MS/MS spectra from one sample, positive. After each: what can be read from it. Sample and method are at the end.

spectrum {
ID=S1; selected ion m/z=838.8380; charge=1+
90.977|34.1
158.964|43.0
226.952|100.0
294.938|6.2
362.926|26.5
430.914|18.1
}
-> Probably not a sample metabolite as such: salt cluster ion, C12H8O20F6Na11+. A better scan would help confirm this. Retention time: 11.6 min.

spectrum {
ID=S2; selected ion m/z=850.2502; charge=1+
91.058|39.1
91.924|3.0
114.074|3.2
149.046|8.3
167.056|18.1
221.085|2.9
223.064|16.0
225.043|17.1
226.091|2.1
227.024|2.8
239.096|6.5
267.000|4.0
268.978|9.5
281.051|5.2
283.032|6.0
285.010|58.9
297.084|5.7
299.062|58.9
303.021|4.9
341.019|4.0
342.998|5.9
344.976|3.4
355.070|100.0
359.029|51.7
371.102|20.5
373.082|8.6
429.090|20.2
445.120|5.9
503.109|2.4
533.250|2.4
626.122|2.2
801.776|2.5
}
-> Reads as siloxane background ion. Retention time: 11.8 min.

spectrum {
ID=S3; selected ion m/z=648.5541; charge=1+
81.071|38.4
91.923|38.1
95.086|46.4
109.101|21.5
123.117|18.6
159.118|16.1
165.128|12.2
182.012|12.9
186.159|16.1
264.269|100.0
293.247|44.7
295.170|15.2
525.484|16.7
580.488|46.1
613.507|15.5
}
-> Best ion formula, uncertain: C40H74NO5+. A better scan would help confirm this. Retention time: 11.8 min.
Peak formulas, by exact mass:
- m/z 81.071 C6H9+
- m/z 95.086 C7H11+
- m/z 109.101 C8H13+
- m/z 123.117 C9H15+
- m/z 159.118 C12H15+
- m/z 165.128 C11H17O+
- m/z 264.269 C18H34N+
- m/z 295.170 C20H23O2+
- m/z 580.488 C39H64O3+•

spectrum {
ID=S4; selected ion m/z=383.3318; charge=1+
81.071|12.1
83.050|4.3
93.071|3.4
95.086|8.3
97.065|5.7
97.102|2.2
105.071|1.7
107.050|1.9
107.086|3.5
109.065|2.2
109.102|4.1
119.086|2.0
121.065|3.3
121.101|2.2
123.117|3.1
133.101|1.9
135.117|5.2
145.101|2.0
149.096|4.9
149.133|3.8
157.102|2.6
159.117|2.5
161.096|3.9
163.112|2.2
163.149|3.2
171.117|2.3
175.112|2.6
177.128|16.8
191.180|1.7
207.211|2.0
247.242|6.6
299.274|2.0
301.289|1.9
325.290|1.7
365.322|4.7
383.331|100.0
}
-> [M+H]+ of C27H42O, probably CC(C)CCCC(C)C1CCC2C3=CC=C4CC(=O)CCC4(C)C3CCC21C. Likely class: Steroids and steroid derivatives. Retention time: 11.9 min.
Candidates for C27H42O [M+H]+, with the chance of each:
- CC(C)CCCC(C)C1CCC2C3=CC=C4CC(=O)CCC4(C)C3CCC21C: 72%
- something else: 28%
Peak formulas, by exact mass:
- m/z 81.071 C6H9+
- m/z 83.050 C5H7O+
- m/z 93.071 C7H9+
- m/z 95.086 C7H11+
- m/z 97.065 C6H9O+
- m/z 97.102 C7H13+
- m/z 105.071 C8H9+
- m/z 107.050 C7H7O+
- m/z 107.086 C8H11+
- m/z 109.065 C7H9O+
- m/z 109.102 C8H13+
- m/z 119.086 C9H11+
- m/z 121.065 C8H9O+
- m/z 121.101 C9H13+
- m/z 123.117 C9H15+
- m/z 133.101 C10H13+
- m/z 135.117 C10H15+
- m/z 145.101 C11H13+
- m/z 149.096 C10H13O+
- m/z 149.133 C11H17+
- m/z 157.102 C12H13+
- m/z 159.117 C12H15+
- m/z 161.096 C11H13O+
- m/z 163.112 C11H15O+
- m/z 163.149 C12H19+
- m/z 171.117 C13H15+
- m/z 175.112 C12H15O+
- m/z 177.128 C12H17O+
- m/z 191.180 C14H23+
- m/z 207.211 C15H27+
- m/z 247.242 C18H31+
- m/z 299.274 C22H35+ (C5H8O lost)
- m/z 301.289 C22H37+ (C5H6O lost)
- m/z 325.290 C24H37+ (C3H6O lost)
- m/z 365.322 C27H41+ (H2O lost)
- m/z 383.331 C27H43O+ precursor

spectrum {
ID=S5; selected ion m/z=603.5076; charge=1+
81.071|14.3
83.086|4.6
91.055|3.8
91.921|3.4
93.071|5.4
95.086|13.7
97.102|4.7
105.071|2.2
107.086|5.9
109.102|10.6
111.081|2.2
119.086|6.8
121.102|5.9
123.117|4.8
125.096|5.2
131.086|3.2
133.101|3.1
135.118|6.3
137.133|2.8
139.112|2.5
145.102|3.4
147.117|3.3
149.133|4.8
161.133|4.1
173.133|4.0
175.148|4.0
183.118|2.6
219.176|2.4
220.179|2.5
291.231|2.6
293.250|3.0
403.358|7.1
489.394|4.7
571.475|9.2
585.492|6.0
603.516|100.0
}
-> Ranked ion formulas (unconfirmed): C37H67N2O4+ (score 0.11, explains 95%). Fragments with one fitting formula: 173.133 C13H17+, 161.133 C12H17+, 149.133 C11H17+, 147.117 C11H15+, 145.102 C11H13+, 139.112 C9H15O+, 137.133 C10H17+, 135.118 C10H15+, 133.101 C10H13+, 131.086 C10H11+, 125.096 C8H13O+, 123.117 C9H15+, 121.102 C9H13+, 119.086 C9H11+, 111.081 C7H11O+, 109.102 C8H13+, 107.086 C8H11+, 97.102 C7H13+, 95.086 C7H11+, 93.071 C7H9+, 91.055 C7H7+, 83.086 C6H11+, 81.071 C6H9+. Retention time: 11.9 min.

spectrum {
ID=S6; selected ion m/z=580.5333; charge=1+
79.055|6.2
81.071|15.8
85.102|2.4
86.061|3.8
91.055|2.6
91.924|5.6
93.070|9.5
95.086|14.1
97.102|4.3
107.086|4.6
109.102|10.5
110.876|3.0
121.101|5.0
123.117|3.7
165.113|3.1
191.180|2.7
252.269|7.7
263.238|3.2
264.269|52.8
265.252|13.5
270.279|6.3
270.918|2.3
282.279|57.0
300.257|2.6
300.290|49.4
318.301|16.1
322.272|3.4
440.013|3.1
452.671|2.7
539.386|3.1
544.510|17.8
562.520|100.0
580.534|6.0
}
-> A weak lead: Cer 36:2;O3, C36H69NO4, [M+H]+. Retention time: 11.9 min.
Peak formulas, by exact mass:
- m/z 79.055 C6H7+
- m/z 81.071 C6H9+
- m/z 93.070 C7H9+
- m/z 95.086 C7H11+
- m/z 97.102 C7H13+
- m/z 107.086 C8H11+
- m/z 109.102 C8H13+
- m/z 121.101 C9H13+
- m/z 252.269 C17H34N+
- m/z 264.269 C18H34N+
- m/z 265.252 C18H33O+
- m/z 270.279 C17H36NO+
- m/z 282.279 C18H36NO+
- m/z 300.290 C18H38NO2+
- m/z 318.301 C18H40NO3+
- m/z 544.510 C36H66NO2+ (2 H2O lost)
- m/z 562.520 C36H68NO3+ (H2O lost)
- m/z 580.534 C36H70NO4+ precursor

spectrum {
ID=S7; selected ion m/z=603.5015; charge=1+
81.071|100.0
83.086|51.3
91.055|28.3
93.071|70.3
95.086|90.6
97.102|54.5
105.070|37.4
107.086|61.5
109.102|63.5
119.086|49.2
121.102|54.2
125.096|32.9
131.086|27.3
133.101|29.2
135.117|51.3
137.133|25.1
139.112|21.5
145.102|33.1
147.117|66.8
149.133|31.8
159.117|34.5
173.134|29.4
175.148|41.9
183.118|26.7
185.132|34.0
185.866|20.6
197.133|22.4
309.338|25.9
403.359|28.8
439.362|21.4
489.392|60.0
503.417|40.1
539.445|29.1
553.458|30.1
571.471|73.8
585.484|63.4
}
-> Best ion formula, uncertain: C38H67O5+. A better scan would help confirm this. Retention time: 12.0 min.
Peak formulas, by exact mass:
- m/z 81.071 C6H9+
- m/z 83.086 C6H11+
- m/z 91.055 C7H7+
- m/z 93.071 C7H9+
- m/z 95.086 C7H11+
- m/z 97.102 C7H13+
- m/z 105.070 C8H9+
- m/z 107.086 C8H11+
- m/z 109.102 C8H13+
- m/z 119.086 C9H11+
- m/z 121.102 C9H13+
- m/z 125.096 C8H13O+
- m/z 131.086 C10H11+
- m/z 133.101 C10H13+
- m/z 135.117 C10H15+
- m/z 137.133 C10H17+
- m/z 139.112 C9H15O+
- m/z 145.102 C11H13+
- m/z 147.117 C11H15+
- m/z 149.133 C11H17+
- m/z 159.117 C12H15+
- m/z 173.134 C13H17+
- m/z 175.148 C13H19+
- m/z 197.133 C15H17+
- m/z 403.359 C27H47O2+

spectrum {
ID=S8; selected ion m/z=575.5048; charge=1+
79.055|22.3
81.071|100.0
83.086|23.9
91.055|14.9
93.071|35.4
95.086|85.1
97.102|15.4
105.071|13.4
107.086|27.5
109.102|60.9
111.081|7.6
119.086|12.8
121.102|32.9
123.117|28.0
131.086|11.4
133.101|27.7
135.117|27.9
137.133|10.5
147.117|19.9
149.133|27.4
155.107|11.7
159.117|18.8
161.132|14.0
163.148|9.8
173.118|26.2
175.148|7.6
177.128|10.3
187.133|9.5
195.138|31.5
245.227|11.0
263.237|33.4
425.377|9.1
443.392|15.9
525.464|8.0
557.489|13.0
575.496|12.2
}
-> Ion C37H67O4+, likely [M+H-H2O]+ of C37H68O5; structure open. Likely class: Glycerolipids. Retention time: 12.0 min.
Peak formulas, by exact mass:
- m/z 79.055 C6H7+
- m/z 81.071 C6H9+
- m/z 83.086 C6H11+
- m/z 91.055 C7H7+
- m/z 93.071 C7H9+
- m/z 95.086 C7H11+
- m/z 97.102 C7H13+
- m/z 105.071 C8H9+
- m/z 107.086 C8H11+
- m/z 109.102 C8H13+
- m/z 111.081 C7H11O+
- m/z 119.086 C9H11+
- m/z 121.102 C9H13+
- m/z 123.117 C9H15+
- m/z 131.086 C10H11+
- m/z 133.101 C10H13+
- m/z 135.117 C10H15+
- m/z 137.133 C10H17+
- m/z 147.117 C11H15+
- m/z 149.133 C11H17+
- m/z 155.107 C9H15O2+
- m/z 159.117 C12H15+
- m/z 161.132 C12H17+
- m/z 163.148 C12H19+
- m/z 173.118 C9H17O3+
- m/z 175.148 C13H19+
- m/z 177.128 C12H17O+
- m/z 187.133 C10H19O3+
- m/z 195.138 C12H19O2+
- m/z 245.227 C18H29+
- m/z 263.237 C18H31O+

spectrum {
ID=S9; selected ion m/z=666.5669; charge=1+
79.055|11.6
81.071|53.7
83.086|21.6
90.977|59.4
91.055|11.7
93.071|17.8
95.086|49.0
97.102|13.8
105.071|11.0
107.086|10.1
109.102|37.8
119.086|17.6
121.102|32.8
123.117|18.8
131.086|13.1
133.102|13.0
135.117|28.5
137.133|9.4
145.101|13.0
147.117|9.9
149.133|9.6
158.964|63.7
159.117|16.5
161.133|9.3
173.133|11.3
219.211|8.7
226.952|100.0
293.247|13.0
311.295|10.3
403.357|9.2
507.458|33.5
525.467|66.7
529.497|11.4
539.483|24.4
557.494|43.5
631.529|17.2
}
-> Best ion formula, uncertain: C40H76NO6+. Retention time: 12.0 min.
Peak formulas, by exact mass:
- m/z 79.055 C6H7+
- m/z 81.071 C6H9+
- m/z 83.086 C6H11+
- m/z 91.055 C7H7+
- m/z 93.071 C7H9+
- m/z 95.086 C7H11+
- m/z 97.102 C7H13+
- m/z 105.071 C8H9+
- m/z 107.086 C8H11+
- m/z 109.102 C8H13+
- m/z 119.086 C9H11+
- m/z 121.102 C9H13+
- m/z 123.117 C9H15+
- m/z 131.086 C10H11+
- m/z 133.102 C10H13+
- m/z 135.117 C10H15+
- m/z 137.133 C10H17+
- m/z 145.101 C11H13+
- m/z 147.117 C11H15+
- m/z 149.133 C11H17+
- m/z 159.117 C12H15+
- m/z 161.133 C12H17+
- m/z 173.133 C13H17+
- m/z 219.211 C16H27+
- m/z 293.247 C19H33O2+
- m/z 311.295 C20H39O2+
- m/z 403.357 C27H47O2+
- m/z 539.483 C37H63O2+
- m/z 557.494 C37H65O3+
- m/z 631.529 C40H71O5+ (H2O + NH3 lost)

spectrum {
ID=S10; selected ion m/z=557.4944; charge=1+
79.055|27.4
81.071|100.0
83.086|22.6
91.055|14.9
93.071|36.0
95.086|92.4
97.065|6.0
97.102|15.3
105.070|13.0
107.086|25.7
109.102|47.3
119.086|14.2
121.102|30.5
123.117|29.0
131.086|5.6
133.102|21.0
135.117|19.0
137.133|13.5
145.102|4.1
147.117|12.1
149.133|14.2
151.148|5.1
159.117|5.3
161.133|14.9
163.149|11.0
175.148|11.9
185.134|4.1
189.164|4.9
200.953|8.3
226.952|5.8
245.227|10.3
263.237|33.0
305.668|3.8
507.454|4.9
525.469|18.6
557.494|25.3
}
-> Best ion formula, uncertain: C37H65O3+. Retention time: 12.1 min.
Peak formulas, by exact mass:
- m/z 79.055 C6H7+
- m/z 81.071 C6H9+
- m/z 83.086 C6H11+
- m/z 91.055 C7H7+
- m/z 93.071 C7H9+
- m/z 95.086 C7H11+
- m/z 97.065 C6H9O+
- m/z 97.102 C7H13+
- m/z 105.070 C8H9+
- m/z 107.086 C8H11+
- m/z 109.102 C8H13+
- m/z 119.086 C9H11+
- m/z 121.102 C9H13+
- m/z 123.117 C9H15+
- m/z 131.086 C10H11+
- m/z 133.102 C10H13+
- m/z 135.117 C10H15+
- m/z 137.133 C10H17+
- m/z 145.102 C11H13+
- m/z 147.117 C11H15+
- m/z 149.133 C11H17+
- m/z 151.148 C11H19+
- m/z 159.117 C12H15+
- m/z 161.133 C12H17+
- m/z 163.149 C12H19+
- m/z 175.148 C13H19+
- m/z 185.134 C14H17+
- m/z 189.164 C14H21+
- m/z 245.227 C18H29+
- m/z 263.237 C18H31O+
- m/z 525.469 C36H61O2+ (CH4O lost)
- m/z 557.494 C37H65O3+ precursor

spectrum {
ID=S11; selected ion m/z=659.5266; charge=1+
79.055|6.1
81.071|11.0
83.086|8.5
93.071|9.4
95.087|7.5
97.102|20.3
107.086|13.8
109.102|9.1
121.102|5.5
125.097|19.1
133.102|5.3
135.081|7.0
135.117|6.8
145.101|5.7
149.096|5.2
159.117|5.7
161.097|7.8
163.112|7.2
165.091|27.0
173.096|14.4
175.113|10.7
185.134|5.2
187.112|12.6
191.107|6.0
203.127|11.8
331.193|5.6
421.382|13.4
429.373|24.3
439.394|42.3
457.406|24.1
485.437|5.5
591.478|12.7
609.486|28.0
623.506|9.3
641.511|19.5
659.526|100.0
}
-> Losses from the precursor: 2 H2O to 623.506. Fragments with one fitting formula: 163.112 C11H15O+, 159.117 C12H15+, 149.096 C10H13O+, 145.101 C11H13+, 135.117 C10H15+, 135.081 C9H11O+, 133.102 C10H13+, 125.097 C8H13O+, 121.102 C9H13+, 109.102 C8H13+, 107.086 C8H11+, 97.102 C7H13+, 95.087 C7H11+, 93.071 C7H9+, 81.071 C6H9+, 79.055 C6H7+. Retention time: 12.2 min.

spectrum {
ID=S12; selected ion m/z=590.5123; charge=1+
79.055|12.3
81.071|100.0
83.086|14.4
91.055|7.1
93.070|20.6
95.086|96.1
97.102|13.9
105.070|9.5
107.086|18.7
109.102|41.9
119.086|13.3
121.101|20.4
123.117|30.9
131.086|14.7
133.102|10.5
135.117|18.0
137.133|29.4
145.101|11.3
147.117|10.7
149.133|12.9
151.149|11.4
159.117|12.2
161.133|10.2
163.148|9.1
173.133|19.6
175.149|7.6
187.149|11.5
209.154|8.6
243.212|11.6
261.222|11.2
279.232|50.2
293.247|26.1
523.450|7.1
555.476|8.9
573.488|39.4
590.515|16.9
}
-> Ion C37H68NO4+, likely [M+NH4]+ of C37H64O4; structure open. Likely class: Fatty Acyls. Retention time: 12.2 min.
Candidates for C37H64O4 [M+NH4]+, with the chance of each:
- octadeca-9,12-dienoyloxymethyl octadeca-9,12-dienoate, CCCCCC=CCC=CCCCCCCCC(=O)OCOC(=O)CCCCCCCC=CCC=CCCCCC: 6%
- CCCCCC=CCC=CCCCCCCCC(=O)OC(C=CCC=CCCCCCC)CCCCCCC(=O)O: 4%
- something else: 90%
Peak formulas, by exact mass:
- m/z 79.055 C6H7+
- m/z 81.071 C6H9+
- m/z 83.086 C6H11+
- m/z 91.055 C7H7+
- m/z 93.070 C7H9+
- m/z 95.086 C7H11+
- m/z 97.102 C7H13+
- m/z 105.070 C8H9+
- m/z 107.086 C8H11+
- m/z 109.102 C8H13+
- m/z 119.086 C9H11+
- m/z 121.101 C9H13+
- m/z 123.117 C9H15+
- m/z 131.086 C10H11+
- m/z 133.102 C10H13+
- m/z 135.117 C10H15+
- m/z 137.133 C10H17+
- m/z 145.101 C11H13+
- m/z 147.117 C11H15+
- m/z 149.133 C11H17+
- m/z 151.149 C11H19+
- m/z 159.117 C12H15+
- m/z 161.133 C12H17+
- m/z 163.148 C12H19+
- m/z 173.133 C13H17+
- m/z 175.149 C13H19+
- m/z 187.149 C14H19+
- m/z 209.154 C13H21O2+
- m/z 243.212 C18H27+
- m/z 261.222 C18H29O+
- m/z 279.232 C18H31O2+
- m/z 293.247 C19H33O2+
- m/z 573.488 C37H65O4+ (NH3 lost)
- m/z 590.515 C37H68NO4+ precursor

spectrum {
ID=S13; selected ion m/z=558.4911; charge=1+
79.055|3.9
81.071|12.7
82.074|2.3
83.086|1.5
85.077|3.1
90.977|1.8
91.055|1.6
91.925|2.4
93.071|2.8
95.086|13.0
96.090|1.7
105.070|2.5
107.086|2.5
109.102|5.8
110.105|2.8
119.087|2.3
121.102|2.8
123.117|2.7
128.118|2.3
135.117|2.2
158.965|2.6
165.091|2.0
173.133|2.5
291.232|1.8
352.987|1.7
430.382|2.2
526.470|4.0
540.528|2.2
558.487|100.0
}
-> Fragments with one fitting formula: 173.133 C13H17+, 135.117 C10H15+, 128.118 C6H14N3+, 123.117 C9H15+, 121.102 C9H13+, 119.087 C9H11+, 109.102 C8H13+, 107.086 C8H11+, 105.070 C8H9+, 95.086 C7H11+, 93.071 C7H9+, 91.055 C7H7+, 85.077 C4H9N2+, 83.086 C6H11+, 81.071 C6H9+, 79.055 C6H7+. Retention time: 12.2 min.

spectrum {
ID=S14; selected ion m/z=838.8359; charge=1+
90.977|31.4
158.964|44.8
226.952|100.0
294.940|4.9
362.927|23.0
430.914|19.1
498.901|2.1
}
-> Probably not a sample metabolite as such: salt cluster ion, C9H8O17F12P2Na7+. A better scan would help confirm this. Retention time: 12.3 min.

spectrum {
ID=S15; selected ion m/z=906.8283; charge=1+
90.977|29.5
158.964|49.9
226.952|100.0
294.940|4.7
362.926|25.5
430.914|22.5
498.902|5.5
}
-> Probably not a sample metabolite as such: salt cluster ion, C13H13O26Na14+. A better scan would help confirm this. Retention time: 12.4 min.

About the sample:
Sample origin: Mus musculus
Acquired on: Q Exactive
Treatment: normal chow diet (control)
Material: feces
Time: day 96
Method: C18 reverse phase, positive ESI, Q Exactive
Health: healthy
Extract: methanol-water (4:1)
Study: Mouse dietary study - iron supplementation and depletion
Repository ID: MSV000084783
